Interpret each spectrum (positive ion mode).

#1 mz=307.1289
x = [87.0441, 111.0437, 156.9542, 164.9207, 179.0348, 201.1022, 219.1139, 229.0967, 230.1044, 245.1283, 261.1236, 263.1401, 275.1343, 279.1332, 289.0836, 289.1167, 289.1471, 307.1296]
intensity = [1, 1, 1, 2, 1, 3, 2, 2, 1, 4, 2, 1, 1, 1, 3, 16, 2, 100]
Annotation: The ion is C15H19N2O5+. Retention 0.7 min.

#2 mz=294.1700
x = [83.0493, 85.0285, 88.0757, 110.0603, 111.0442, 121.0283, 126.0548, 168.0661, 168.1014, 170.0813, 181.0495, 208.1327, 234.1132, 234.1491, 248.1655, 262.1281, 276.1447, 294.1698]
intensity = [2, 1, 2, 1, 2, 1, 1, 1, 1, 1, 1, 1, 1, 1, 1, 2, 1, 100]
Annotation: Ion formula probably C16H24NO4+. Retention 0.7 min.
Peaks: 294.1698 = C16H24NO4+ (precursor); 248.1655 = C15H22NO2+ loss of CH2O2; 234.1491 = C14H20NO2+ loss of C2H4O2; 234.1132 = C13H16NO3+ loss of C3H8O; 208.1327 = C12H18NO2+ loss of C4H6O2; 181.0495 = C9H9O4+; 170.0813 = C8H12NO3+; 168.1014 = C9H14NO2+; 168.0661 = C8H10NO3+; 126.0548 = C6H8NO2+; 121.0283 = C7H5O2+; 111.0442 = C6H7O2+; 110.0603 = C6H8NO+; 88.0757 = C4H10NO+; 85.0285 = C4H5O2+; 83.0493 = C5H7O+

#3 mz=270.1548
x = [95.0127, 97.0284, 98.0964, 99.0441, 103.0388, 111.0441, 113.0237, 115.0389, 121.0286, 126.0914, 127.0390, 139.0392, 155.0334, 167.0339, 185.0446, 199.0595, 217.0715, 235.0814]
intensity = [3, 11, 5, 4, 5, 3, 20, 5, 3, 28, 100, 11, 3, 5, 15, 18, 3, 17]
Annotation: Ion formula probably C10H24NO7+. This ion alone may not settle the call. Retention 0.7 min.
Peaks: 139.0392 = C7H7O3+; 127.0390 = C6H7O3+; 126.0914 = C7H12NO+; 115.0389 = C5H7O3+; 113.0237 = C5H5O3+; 103.0388 = C4H7O3+; 98.0964 = C6H12N+; 97.0284 = C5H5O2+

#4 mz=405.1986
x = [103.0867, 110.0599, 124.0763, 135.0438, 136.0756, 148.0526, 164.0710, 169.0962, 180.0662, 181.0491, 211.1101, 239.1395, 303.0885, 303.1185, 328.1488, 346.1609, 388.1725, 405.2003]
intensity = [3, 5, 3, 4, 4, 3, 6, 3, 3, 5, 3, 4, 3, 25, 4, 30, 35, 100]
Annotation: Ion formula probably C16H29N4O8+. Retention 0.9 min.
Peaks: 405.2003 = C16H29N4O8+ (precursor); 388.1725 = C16H26N3O8+ loss of NH3; 346.1609 = C14H24N3O7+ loss of C2H5NO; 303.1185 = C12H19N2O7+; 239.1395 = C12H19N2O3+; 181.0491 = C9H9O4+; 180.0662 = C9H10NO3+; 164.0710 = C9H10NO2+; 136.0756 = C8H10NO+; 135.0438 = C8H7O2+; 124.0763 = C7H10NO+; 110.0599 = C6H8NO+; 103.0867 = C4H11N2O+

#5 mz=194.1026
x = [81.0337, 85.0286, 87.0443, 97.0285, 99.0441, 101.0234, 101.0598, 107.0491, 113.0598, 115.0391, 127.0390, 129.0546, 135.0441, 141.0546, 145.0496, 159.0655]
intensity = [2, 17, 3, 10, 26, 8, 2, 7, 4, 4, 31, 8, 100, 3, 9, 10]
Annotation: Ion formula probably C7H16NO5+. Retention 0.9 min.

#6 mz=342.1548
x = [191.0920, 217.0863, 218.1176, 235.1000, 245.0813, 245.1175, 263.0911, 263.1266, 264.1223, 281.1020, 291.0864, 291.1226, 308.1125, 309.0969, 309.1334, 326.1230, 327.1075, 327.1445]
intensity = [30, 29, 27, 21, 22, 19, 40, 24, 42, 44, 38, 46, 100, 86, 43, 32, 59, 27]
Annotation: Ion formula probably C16H24NO7+. Retention 3.0 min.
Peaks: 326.1230 = C15H20NO7+ loss of CH4; 308.1125 = C15H18NO6+ loss of CH6O; 281.1020 = C14H17O6+ loss of C2H7NO; 264.1223 = C14H18NO4+ loss of C2H6O3; 263.0911 = C14H15O5+ loss of C2H9NO2; 245.1175 = C15H17O3+ loss of CH7NO4; 245.0813 = C14H13O4+ loss of C2H11NO3; 218.1176 = C13H16NO2+; 217.0863 = C13H13O3+; 191.0920 = C8H15O5+

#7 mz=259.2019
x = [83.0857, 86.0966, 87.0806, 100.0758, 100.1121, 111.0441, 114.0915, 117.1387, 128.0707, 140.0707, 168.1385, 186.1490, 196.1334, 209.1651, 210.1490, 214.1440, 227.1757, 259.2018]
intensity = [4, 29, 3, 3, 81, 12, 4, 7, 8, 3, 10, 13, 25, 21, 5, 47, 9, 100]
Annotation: [M+H]+ of C13H26N2O3; a weak lead is 7-(6-aminohexylamino)-7-oxoheptanoic acid, NCCCCCCNC(=O)CCCCCC(=O)O or something close to it. Class: Fatty Acyls. Retention 3.2 min.
Candidates for C13H26N2O3 [M+H]+, with the chance of each: 7-(6-aminohexylamino)-7-oxoheptanoic acid, NCCCCCCNC(=O)CCCCCC(=O)O 22%; something else 78%
Peaks: 259.2018 = C13H27N2O3+ (precursor); 227.1757 = C12H23N2O2+ loss of CH4O; 214.1440 = C11H20NO3+ loss of C2H7N; 210.1490 = C12H20NO2+ loss of CH7NO; 209.1651 = C12H21N2O+ loss of CH6O2; 196.1334 = C11H18NO2+ loss of C2H9NO; 186.1490 = C10H20NO2+ loss of C3H7NO; 168.1385 = C10H18NO+ loss of C3H9NO2; 140.0707 = C7H10NO2+; 128.0707 = C6H10NO2+; 117.1387 = C6H17N2+; 114.0915 = C6H12NO+; 111.0441 = C6H7O2+; 100.1121 = C6H14N+; 86.0966 = C5H12N+; 83.0857 = C6H11+

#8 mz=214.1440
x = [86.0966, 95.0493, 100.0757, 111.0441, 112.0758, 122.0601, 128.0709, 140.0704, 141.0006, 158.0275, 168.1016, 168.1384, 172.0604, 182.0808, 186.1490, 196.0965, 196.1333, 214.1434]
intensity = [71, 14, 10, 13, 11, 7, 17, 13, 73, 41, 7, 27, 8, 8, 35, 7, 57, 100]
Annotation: The ion is C11H20NO3+. Retention 3.2 min.
Peaks: 214.1434 = C11H20NO3+ (precursor); 196.1333 = C11H18NO2+ loss of H2O; 186.1490 = C10H20NO2+ loss of CO; 168.1384 = C10H18NO+ loss of CH2O2; 168.1016 = C9H14NO2+ loss of C2H6O; 140.0704 = C7H10NO2+ loss of C4H10O; 128.0709 = C6H10NO2+ loss of C5H10O; 112.0758 = C6H10NO+; 111.0441 = C6H7O2+; 100.0757 = C5H10NO+; 95.0493 = C6H7O+; 86.0966 = C5H12N+

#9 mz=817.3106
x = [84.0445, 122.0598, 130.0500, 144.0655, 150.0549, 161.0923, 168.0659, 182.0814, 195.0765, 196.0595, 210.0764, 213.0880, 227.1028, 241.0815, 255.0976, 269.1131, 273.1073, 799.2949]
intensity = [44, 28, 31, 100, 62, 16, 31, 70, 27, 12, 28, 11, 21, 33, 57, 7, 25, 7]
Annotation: By mass alone: 168.0659 C8H10NO3+, 161.0923 C6H13N2O3+, 144.0655 C6H10NO3+, 130.0500 C5H8NO3+, 122.0598 C7H8NO+, 84.0445 C4H6NO+. Formula: undetermined. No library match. Retention 3.4 min.

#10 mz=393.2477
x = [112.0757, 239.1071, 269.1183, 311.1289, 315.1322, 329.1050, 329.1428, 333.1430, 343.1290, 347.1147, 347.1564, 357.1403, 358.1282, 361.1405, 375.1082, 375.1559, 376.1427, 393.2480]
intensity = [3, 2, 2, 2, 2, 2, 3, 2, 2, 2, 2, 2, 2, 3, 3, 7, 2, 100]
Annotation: The ion is C18H34N4NaO4+. This ion alone may not settle the call. Retention 3.4 min.

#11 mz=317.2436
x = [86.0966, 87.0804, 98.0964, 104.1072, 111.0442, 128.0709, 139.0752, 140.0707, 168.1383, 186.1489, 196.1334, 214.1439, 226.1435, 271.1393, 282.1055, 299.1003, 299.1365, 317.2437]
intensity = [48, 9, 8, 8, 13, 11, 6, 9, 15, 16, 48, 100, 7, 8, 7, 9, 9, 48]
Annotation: C16H33N2O4+; most likely C16H32N2O4 as [M+H]+. No structure assigned. Class: Fatty Acyls. Retention 3.5 min.
Candidates for C16H32N2O4 [M+H]+, with the chance of each: O=C(CCCCC(=O)NCCCCCO)NCCCCCO (in silico) 15%; something else 85%
Peaks: 317.2437 = C16H33N2O4+ (precursor); 214.1439 = C11H20NO3+; 186.1489 = C10H20NO2+; 168.1383 = C10H18NO+; 140.0707 = C7H10NO2+; 139.0752 = C8H11O2+; 128.0709 = C6H10NO2+; 111.0442 = C6H7O2+; 104.1072 = C5H14NO+; 98.0964 = C6H12N+; 87.0804 = C5H11O+; 86.0966 = C5H12N+

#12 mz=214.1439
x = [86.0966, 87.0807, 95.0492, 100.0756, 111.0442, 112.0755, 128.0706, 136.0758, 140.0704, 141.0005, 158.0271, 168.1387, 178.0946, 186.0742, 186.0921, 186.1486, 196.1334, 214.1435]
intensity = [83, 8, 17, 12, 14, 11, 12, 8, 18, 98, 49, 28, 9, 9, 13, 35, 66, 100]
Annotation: The ion is C11H20NO3+. Retention 4.2 min.
Peaks: 214.1435 = C11H20NO3+ (precursor); 196.1334 = C11H18NO2+ loss of H2O; 186.1486 = C10H20NO2+ loss of CO; 168.1387 = C10H18NO+ loss of CH2O2; 140.0704 = C7H10NO2+ loss of C4H10O; 136.0758 = C8H10NO+ loss of C3H10O2; 128.0706 = C6H10NO2+ loss of C5H10O; 112.0755 = C6H10NO+; 111.0442 = C6H7O2+; 100.0756 = C5H10NO+; 95.0492 = C6H7O+; 87.0807 = C5H11O+; 86.0966 = C5H12N+

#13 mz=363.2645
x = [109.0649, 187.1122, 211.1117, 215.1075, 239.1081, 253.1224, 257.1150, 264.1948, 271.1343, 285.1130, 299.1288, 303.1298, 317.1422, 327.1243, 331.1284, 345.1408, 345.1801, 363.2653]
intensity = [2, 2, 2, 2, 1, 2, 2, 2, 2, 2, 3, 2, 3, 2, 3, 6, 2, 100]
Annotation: Likely calcium adduct ion: CaC15H39N4O3+. Retention 4.2 min.

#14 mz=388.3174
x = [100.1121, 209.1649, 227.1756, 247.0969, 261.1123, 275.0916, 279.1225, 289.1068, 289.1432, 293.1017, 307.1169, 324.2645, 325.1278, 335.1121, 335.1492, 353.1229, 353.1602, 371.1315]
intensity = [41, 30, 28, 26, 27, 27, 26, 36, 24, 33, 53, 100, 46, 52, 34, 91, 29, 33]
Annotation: Ion formula probably C20H42N3O4+. A better scan would help confirm this. Much of the strong signal is not assigned to this ion. Retention 4.3 min.

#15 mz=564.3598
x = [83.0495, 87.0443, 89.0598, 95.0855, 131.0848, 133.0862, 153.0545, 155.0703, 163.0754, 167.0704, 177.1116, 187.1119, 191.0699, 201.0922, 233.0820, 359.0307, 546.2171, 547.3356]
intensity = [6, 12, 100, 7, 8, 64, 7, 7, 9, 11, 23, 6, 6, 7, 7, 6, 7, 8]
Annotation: [M+NH4]+ of C24H50O13, probably dodecaethylene glycol, OCCOCCOCCOCCOCCOCCOCCOCCOCCOCCOCCOCCO. Retention 4.5 min.
Candidates for C24H50O13 [M+NH4]+, with the chance of each: dodecaethylene glycol, OCCOCCOCCOCCOCCOCCOCCOCCOCCOCCOCCOCCO 75%; something else 25%
Peaks: 191.0699 = C11H11O3+; 187.1119 = C13H15O+; 177.1116 = C8H17O4+; 167.0704 = C9H11O3+; 163.0754 = C10H11O2+; 155.0703 = C8H11O3+; 153.0545 = C8H9O3+; 133.0862 = C6H13O3+; 131.0848 = C10H11+; 95.0855 = C7H11+; 89.0598 = C4H9O2+; 87.0443 = C4H7O2+; 83.0495 = C5H7O+

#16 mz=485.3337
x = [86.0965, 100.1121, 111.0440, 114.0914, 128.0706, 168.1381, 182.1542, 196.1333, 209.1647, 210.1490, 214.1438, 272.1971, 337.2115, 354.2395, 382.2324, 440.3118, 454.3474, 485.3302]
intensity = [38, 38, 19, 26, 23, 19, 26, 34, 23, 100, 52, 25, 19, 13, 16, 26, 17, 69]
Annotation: Precursor loses CH3NO to 440.3118. Formula candidates: C24H45N4O6+, score 0.56. If right, neutral C24H44N4O6, [M+H]+. If C24H45N4O6+: fragments: 440.3118 C23H42N3O5+, 382.2324 C19H32N3O5+, 354.2395 C18H32N3O4+, 337.2115 C18H29N2O4+, 272.1971 C13H26N3O3+, 214.1438 C11H20NO3+, 210.1490 C12H20NO2+, 209.1647 C12H21N2O+, 196.1333 C11H18NO2+, 182.1542 C11H20NO+, 168.1381 C10H18NO+, 128.0706 C6H10NO2+, 114.0914 C6H12NO+, 111.0440 C6H7O2+, 100.1121 C6H14N+, 86.0965 C5H12N+. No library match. Retention 4.6 min.

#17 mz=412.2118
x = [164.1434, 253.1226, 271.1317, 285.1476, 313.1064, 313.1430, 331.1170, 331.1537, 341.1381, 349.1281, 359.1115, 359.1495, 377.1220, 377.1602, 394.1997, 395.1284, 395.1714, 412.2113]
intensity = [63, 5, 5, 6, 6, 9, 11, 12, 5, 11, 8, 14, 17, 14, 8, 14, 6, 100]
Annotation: Ion formula probably C24H30NO5+. Retention 4.7 min.

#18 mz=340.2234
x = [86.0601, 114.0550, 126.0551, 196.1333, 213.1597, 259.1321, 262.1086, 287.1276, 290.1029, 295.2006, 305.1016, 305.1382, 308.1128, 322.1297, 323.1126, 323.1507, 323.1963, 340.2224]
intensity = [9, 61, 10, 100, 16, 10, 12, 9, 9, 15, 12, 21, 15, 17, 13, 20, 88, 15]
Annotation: Ion formula probably C17H30N3O4+. Retention 4.7 min.
Peaks: 340.2224 = C17H30N3O4+ (precursor); 323.1963 = C17H27N2O4+ loss of NH3; 295.2006 = C16H27N2O3+ loss of CH3NO; 213.1597 = C11H21N2O2+; 196.1333 = C11H18NO2+; 126.0551 = C6H8NO2+; 114.0550 = C5H8NO2+; 86.0601 = C4H8NO+

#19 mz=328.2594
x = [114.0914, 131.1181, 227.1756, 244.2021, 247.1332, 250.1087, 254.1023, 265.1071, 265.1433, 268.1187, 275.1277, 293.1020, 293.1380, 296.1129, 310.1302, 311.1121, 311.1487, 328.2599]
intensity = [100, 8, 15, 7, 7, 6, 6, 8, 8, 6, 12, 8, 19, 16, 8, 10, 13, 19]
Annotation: By mass alone: 131.1181 C6H15N2O+, 114.0914 C6H12NO+. Formula: undetermined. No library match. Retention 4.8 min.

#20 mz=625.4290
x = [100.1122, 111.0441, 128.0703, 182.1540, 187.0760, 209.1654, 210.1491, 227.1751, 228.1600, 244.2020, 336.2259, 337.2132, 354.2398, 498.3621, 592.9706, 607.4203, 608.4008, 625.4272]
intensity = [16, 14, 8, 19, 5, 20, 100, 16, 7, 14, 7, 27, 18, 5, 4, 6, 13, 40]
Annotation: C31H57N6O7+; most likely C31H56N6O7 as [M+H]+. No structure assigned. Retention 5.0 min.
Peaks: 625.4272 = C31H57N6O7+ (precursor); 608.4008 = C31H54N5O7+ loss of NH3; 607.4203 = C31H55N6O6+ loss of H2O; 354.2398 = C18H32N3O4+; 244.2020 = C12H26N3O2+; 228.1600 = C12H22NO3+; 227.1751 = C12H23N2O2+; 210.1491 = C12H20NO2+; 209.1654 = C12H21N2O+; 187.0760 = C12H11O2+; 182.1540 = C11H20NO+; 128.0703 = C6H10NO2+; 111.0441 = C6H7O2+; 100.1122 = C6H14N+

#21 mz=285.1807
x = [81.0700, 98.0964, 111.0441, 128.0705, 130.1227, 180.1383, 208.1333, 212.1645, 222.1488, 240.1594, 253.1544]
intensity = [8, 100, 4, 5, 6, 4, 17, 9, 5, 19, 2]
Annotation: Precursor loses CH3NO to 240.1594. Formula candidates: C14H25N2O4+, score 0.77. If right, neutral C14H24N2O4, [M+H]+. If C14H25N2O4+: main product ions: 240.1594 C13H22NO3+, 222.1488 C13H20NO2+, 212.1645 C12H22NO2+, 208.1333 C12H18NO2+, 180.1383 C11H18NO+, 130.1227 C7H16NO+, 128.0705 C6H10NO2+, 98.0964 C6H12N+, 81.0700 C6H9+. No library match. Retention 5.2 min.

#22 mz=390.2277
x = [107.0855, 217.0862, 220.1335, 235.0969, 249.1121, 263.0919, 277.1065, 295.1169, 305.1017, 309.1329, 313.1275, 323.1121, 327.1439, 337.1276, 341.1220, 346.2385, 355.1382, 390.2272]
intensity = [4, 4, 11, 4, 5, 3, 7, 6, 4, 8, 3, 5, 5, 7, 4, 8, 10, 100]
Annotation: Precursor loses CO2 to 346.2385. By mass alone: 107.0855 C8H11+. Formula: undetermined. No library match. Retention 5.3 min.

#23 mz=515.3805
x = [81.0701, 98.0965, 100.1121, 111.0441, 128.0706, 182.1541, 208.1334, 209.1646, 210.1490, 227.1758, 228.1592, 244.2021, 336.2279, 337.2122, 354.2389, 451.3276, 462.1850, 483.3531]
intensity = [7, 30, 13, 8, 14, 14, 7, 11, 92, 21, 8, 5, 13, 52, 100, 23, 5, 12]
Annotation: Precursor loses CH4O to 483.3531. By mass alone: 128.0706 C6H10NO2+, 111.0441 C6H7O2+, 100.1121 C6H14N+, 98.0965 C6H12N+, 81.0701 C6H9+. Formula candidates: C26H51N4O6+, score 0.16. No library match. Retention 5.4 min.

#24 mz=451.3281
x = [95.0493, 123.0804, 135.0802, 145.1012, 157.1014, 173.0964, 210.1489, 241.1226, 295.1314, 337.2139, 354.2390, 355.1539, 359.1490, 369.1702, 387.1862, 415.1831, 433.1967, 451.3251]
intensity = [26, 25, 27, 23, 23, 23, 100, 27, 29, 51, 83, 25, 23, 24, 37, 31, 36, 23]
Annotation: C24H43N4O4+; most likely C24H42N4O4 as [M+H]+. No structure assigned. Class: Lactams. A better scan would help confirm this. Retention 5.4 min.
Candidates for C24H42N4O4 [M+H]+, with the chance of each: O=C1CCCCC(=O)NCCCCCCNC(=O)CCCCC(=O)NCCCCC=CN1 (in silico) 12%; something else 88%
Peaks: 451.3251 = C24H43N4O4+ (precursor); 354.2390 = C18H32N3O4+ loss of C6H11N; 337.2139 = C21H27N3O+•; 241.1226 = C16H17O2+; 210.1489 = C12H20NO2+; 173.0964 = C12H13O+; 157.1014 = C12H13+; 145.1012 = C11H13+; 135.0802 = C9H11O+; 123.0804 = C8H11O+; 95.0493 = C6H7O+

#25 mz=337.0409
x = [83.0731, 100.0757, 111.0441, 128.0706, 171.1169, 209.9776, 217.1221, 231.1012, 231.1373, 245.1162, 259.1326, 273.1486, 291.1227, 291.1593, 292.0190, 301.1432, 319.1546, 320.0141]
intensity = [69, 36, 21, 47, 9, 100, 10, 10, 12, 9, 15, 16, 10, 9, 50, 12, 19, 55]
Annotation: Precursor loses NH3 to 320.0141, CH3NO to 292.0190. Formula candidates: C8H15N2NaO9P+, score 0.62; C15H14ClN2O3S+, score 0.35. If right, neutral C8H15N2O9P, [M+Na]+. If C8H15N2NaO9P+: main product ions: 320.0141 C8H12NNaO9P+, 292.0190 C7H12NNaO8P+, 209.9776 C2H6NNaO7P+, 128.0706 C6H10NO2+, 111.0441 C6H7O2+, 100.0757 C5H10NO+. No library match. Retention 5.6 min.

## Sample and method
Source given for the study: environmental samples
MS platform: Q Exactive
Study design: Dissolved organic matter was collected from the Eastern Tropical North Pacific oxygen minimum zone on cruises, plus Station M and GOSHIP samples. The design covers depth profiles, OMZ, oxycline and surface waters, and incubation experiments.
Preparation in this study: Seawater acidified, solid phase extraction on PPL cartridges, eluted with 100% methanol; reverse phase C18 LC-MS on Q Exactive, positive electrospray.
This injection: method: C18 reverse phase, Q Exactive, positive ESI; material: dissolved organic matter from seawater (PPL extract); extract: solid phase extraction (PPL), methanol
Project: Lab ETNP 2017 and 2018
Tags: DOM, marine metabolomes
